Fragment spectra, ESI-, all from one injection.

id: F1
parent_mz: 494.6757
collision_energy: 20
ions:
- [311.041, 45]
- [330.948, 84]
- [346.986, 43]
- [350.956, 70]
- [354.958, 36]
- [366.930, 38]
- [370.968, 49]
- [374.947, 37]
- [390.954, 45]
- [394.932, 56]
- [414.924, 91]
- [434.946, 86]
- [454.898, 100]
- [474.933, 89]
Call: Likely inorganic or metal-containing ion. RT = 1019 s

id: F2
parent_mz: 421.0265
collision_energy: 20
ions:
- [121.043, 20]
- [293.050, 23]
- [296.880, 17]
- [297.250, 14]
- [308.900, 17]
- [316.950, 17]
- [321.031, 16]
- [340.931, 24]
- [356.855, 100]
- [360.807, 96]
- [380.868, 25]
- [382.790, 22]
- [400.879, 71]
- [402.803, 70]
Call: Likely inorganic or metal-containing ion. RT = 1034 s

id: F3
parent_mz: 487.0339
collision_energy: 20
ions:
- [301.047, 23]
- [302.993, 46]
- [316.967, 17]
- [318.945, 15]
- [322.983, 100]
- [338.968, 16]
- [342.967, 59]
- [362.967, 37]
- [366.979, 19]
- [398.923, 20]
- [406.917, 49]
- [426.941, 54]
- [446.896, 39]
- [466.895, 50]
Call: Likely inorganic or metal-containing ion. RT = 1011 s

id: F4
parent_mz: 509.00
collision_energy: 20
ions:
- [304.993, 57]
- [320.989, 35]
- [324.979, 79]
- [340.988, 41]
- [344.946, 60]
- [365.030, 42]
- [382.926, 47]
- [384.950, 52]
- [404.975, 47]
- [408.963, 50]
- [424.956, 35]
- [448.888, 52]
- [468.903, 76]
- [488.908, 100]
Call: Likely inorganic or metal-containing ion. RT = 1020 s

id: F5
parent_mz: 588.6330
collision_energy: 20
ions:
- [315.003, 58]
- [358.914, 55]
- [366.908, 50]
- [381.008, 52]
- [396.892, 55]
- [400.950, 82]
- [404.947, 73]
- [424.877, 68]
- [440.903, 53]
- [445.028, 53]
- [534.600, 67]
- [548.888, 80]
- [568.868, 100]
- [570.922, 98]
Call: Likely inorganic or metal-containing ion. RT = 1039 s

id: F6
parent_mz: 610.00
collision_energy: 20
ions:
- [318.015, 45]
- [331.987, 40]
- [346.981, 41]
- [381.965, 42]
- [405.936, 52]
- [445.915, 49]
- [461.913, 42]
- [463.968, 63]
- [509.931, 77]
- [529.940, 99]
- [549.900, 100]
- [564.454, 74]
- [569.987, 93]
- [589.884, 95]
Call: Likely inorganic or metal-containing ion. RT = 948 s

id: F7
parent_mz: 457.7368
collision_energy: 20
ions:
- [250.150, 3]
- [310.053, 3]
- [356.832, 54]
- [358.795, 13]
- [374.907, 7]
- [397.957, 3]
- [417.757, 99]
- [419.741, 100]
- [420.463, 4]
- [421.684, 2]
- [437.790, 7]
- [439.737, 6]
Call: Likely inorganic or metal-containing ion. RT = 1033 s

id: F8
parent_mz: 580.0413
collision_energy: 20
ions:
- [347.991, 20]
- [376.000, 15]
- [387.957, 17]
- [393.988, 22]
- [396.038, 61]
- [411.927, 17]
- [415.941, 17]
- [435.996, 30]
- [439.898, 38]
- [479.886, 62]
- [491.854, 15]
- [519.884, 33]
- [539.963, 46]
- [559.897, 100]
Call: Likely inorganic or metal-containing ion. RT = 994 s

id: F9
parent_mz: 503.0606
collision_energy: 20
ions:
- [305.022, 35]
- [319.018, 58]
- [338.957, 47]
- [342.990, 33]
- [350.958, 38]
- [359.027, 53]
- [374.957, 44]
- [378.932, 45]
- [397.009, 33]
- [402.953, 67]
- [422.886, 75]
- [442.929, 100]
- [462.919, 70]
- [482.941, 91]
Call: Likely inorganic or metal-containing ion. RT = 986 s

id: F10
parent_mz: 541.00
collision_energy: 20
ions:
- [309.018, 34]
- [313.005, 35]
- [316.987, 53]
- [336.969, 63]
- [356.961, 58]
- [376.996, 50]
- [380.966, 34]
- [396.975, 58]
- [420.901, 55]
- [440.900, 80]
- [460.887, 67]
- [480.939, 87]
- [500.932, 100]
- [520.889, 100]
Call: Likely inorganic or metal-containing ion. RT = 962 s

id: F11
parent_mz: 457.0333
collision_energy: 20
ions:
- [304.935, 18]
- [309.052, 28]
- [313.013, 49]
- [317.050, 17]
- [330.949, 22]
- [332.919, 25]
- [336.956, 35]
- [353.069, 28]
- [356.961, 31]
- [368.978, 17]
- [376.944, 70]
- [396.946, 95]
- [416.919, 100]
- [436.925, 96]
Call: Likely inorganic or metal-containing ion. RT = 981 s

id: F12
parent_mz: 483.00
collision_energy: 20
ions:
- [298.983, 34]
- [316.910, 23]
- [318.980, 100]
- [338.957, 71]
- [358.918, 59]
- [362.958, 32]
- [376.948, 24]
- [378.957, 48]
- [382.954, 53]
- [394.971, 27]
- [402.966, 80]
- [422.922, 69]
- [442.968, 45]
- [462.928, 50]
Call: Likely inorganic or metal-containing ion. RT = 964 s

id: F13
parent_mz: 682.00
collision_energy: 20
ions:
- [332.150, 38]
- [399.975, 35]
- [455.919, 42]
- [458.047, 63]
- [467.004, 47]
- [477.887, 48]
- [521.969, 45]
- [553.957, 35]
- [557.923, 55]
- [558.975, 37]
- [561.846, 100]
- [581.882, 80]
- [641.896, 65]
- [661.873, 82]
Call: Likely inorganic or metal-containing ion. RT = 991 s

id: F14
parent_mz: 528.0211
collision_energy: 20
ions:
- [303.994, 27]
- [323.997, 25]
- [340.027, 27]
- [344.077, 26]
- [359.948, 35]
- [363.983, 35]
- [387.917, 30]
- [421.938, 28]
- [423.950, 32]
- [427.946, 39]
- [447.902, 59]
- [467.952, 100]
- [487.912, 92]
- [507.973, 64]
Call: Likely inorganic or metal-containing ion. RT = 1010 s

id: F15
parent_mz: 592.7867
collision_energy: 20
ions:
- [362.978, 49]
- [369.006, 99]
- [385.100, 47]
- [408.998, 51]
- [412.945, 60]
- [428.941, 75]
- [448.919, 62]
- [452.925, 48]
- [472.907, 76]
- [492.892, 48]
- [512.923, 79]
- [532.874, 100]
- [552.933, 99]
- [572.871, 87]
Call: Likely inorganic or metal-containing ion. RT = 969 s

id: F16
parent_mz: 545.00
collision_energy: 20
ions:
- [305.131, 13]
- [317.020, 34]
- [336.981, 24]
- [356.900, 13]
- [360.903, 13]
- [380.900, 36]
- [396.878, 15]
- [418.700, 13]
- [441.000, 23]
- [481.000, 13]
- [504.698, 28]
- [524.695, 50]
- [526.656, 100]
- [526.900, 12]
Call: Likely inorganic or metal-containing ion. RT = 1031 s

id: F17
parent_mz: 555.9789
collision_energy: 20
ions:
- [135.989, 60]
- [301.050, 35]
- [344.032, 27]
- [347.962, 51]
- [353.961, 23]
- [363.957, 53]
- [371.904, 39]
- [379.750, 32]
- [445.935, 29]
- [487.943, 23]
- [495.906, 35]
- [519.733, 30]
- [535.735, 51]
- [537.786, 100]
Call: Likely inorganic or metal-containing ion. RT = 1028 s

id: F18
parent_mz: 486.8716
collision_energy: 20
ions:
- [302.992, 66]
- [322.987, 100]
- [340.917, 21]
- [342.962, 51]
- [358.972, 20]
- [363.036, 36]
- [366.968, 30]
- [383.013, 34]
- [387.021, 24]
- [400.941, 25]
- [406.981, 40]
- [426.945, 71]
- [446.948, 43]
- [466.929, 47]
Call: Likely inorganic or metal-containing ion. RT = 959 s

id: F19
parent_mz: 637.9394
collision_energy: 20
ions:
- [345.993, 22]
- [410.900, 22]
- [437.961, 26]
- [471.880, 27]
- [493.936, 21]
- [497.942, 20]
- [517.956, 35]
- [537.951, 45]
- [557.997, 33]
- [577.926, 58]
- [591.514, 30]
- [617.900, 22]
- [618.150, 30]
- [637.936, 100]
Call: Likely inorganic or metal-containing ion. RT = 938 s

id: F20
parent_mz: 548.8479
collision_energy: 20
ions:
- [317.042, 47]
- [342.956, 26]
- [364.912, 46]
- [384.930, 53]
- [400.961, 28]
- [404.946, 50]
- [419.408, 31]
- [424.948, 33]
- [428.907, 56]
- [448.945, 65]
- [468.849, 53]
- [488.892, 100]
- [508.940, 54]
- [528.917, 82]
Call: Likely inorganic or metal-containing ion. RT = 996 s

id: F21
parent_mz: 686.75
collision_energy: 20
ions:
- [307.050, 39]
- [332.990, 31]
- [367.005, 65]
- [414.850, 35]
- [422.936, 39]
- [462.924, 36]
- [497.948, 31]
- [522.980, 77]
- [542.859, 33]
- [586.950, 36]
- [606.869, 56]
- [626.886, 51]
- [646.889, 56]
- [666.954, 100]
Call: Likely inorganic or metal-containing ion. RT = 950 s

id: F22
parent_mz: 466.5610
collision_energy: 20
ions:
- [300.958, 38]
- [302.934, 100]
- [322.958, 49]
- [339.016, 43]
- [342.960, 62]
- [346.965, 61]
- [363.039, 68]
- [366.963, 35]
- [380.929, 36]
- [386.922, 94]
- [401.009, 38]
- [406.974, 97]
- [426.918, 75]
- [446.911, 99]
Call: Likely inorganic or metal-containing ion. RT = 1001 s

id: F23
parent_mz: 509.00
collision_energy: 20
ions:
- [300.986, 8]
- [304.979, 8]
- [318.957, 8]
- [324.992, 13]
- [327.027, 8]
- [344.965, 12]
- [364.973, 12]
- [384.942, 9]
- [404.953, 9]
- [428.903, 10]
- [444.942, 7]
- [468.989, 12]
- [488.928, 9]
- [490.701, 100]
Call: Likely inorganic or metal-containing ion. RT = 1041 s

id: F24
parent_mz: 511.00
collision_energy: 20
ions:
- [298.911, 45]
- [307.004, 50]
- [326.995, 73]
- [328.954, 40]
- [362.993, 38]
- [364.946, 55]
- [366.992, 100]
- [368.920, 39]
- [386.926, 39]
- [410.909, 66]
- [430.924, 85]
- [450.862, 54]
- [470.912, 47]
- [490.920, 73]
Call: Likely inorganic or metal-containing ion. RT = 970 s

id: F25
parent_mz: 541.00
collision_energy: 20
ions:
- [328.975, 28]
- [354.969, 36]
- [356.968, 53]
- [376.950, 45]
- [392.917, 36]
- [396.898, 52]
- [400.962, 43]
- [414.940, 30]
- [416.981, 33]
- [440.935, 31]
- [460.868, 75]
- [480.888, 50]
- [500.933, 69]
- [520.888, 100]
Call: Likely inorganic or metal-containing ion. RT = 1003 s

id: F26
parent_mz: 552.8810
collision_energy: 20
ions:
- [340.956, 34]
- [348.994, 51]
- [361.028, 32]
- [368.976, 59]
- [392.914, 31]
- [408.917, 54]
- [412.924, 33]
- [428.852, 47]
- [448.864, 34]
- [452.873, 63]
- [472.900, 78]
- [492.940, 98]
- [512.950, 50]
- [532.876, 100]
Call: Likely inorganic or metal-containing ion. RT = 975 s

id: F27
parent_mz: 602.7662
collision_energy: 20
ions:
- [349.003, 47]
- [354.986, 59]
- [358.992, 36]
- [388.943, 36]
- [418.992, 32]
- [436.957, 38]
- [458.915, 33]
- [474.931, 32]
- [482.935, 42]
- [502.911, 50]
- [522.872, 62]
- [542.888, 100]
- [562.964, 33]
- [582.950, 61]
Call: Likely inorganic or metal-containing ion. RT = 1000 s

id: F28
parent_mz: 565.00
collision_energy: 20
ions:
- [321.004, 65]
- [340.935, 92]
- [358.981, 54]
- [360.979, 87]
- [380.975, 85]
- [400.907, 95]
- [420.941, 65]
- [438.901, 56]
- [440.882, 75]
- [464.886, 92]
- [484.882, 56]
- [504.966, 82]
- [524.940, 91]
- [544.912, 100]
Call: Likely inorganic or metal-containing ion. RT = 956 s

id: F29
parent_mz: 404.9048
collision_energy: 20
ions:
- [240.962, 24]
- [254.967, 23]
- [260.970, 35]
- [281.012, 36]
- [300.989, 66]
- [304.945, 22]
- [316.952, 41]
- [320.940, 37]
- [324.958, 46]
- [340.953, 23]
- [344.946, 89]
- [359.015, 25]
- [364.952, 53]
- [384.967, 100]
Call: Likely inorganic or metal-containing ion. RT = 1022 s

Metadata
Organism or sample type: Mus musculus
Acquired on: ABI Sciex 5500 QTrap
Study design: Lipidomics of mouse embryonic lenses at E18.5 comparing Gpx4 knockout with wild type to test how GPX4 loss affects phospholipids and oxidized phospholipids. Four pooled lens samples per genotype were each acquired with three scan types.
Genotype: wild type
Time: embryonic day 18.5
Material: embryonic eye lens
Method: precursor scan 283, negative mode, C18
This injection: sample source: Eye lens tissue
Dataset: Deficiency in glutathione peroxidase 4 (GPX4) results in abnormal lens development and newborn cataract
